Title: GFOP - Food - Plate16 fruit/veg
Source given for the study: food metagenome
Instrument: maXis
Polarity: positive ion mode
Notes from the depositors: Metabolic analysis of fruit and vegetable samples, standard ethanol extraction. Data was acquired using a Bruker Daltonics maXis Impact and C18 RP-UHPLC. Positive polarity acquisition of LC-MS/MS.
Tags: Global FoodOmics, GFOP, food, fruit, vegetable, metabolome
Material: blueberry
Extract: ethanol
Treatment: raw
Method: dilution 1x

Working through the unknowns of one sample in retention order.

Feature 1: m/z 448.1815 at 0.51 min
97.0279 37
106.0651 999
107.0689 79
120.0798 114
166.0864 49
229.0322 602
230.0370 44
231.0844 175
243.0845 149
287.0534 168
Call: By mass alone: 120.0798 C8H10N+, 106.0651 C7H8N+. No confident formula. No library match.

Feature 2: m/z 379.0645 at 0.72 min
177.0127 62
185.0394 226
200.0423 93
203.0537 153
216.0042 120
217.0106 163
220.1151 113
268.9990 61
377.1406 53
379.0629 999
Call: Composition C15H16NaO10+; not identified further. This ion alone may not settle the call.

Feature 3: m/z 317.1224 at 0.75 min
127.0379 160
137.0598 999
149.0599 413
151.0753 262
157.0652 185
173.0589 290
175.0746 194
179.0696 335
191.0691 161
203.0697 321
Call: Tentatively Hydroxytyrosol 1-O-glucoside, OCC1OC(OCCc2ccc(O)c(O)c2)C(O)C(O)C1O or a related isomer (C14H20O8, [M+H]+). Estimated probability 0.55.
Candidates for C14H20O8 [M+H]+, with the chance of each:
11% Hydroxytyrosol 1-O-glucoside, OCC1OC(OCCc2ccc(O)c(O)c2)C(O)C(O)C1O
89% other
Assigned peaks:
127.0379: C6H7O3+ (loss of C8H14O5)
137.0598: C8H9O2+ (loss of C6H12O6)
149.0599: C9H9O2+ (loss of C5H12O6)
151.0753: C9H11O2+ (loss of C5H10O6)
157.0652: C11H9O+ (loss of C3H12O7)
173.0589: C11H9O2+ (loss of C3H12O6)
175.0746: C11H11O2+ (loss of C3H10O6)
179.0696: C10H11O3+ (loss of C4H10O5)
191.0691: C11H11O3+ (loss of C3H10O5)
203.0697: C12H11O3+ (loss of C2H10O5)
